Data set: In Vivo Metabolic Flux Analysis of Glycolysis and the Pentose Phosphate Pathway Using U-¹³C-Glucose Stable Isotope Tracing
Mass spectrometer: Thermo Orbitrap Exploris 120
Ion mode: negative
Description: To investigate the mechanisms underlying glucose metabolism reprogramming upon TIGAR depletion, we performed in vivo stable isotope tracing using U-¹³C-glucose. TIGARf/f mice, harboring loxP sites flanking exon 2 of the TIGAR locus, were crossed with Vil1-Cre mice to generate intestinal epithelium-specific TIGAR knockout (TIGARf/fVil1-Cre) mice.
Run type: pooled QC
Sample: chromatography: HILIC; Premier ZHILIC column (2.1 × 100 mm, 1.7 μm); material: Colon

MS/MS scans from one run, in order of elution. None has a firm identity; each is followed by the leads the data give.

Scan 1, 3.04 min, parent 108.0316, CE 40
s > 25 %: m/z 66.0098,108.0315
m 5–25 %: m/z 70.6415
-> The ion is C3H2N5-. May be an in-source fragment.

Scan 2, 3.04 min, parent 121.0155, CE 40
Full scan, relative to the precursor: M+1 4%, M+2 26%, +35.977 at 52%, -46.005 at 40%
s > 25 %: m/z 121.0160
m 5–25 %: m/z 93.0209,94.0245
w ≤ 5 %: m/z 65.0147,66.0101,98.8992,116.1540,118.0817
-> Ion formula probably C4HN4O-.

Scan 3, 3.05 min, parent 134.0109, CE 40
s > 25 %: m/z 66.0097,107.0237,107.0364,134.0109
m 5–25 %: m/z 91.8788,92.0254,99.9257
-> No confident formula. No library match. The spectrum may be mixed.

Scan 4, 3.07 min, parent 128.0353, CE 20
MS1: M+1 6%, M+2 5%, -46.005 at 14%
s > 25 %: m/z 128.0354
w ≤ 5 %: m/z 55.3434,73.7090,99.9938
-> The ion is C5H6NO3-. This scan alone may not settle the call.

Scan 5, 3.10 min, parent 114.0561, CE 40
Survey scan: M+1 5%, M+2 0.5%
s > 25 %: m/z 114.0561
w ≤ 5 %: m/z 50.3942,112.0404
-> The ion is C5H8NO2-. This scan alone may not settle the call.

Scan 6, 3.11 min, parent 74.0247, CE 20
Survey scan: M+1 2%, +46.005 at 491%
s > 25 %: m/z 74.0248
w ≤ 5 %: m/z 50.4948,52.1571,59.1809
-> Ion formula probably C2H4NO2-. This scan alone may not settle the call.

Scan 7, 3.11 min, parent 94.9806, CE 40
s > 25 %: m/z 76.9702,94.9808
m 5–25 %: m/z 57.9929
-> Ion formula probably CH3O3S-. May be an in-source fragment.
Assigned peaks: 94.9808 precursor | 76.9702 CHO2S- (H2O lost)

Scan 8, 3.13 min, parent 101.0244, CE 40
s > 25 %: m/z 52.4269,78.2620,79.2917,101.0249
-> The ion is C4H5O3-. This scan alone may not settle the call. The spectrum may be mixed.
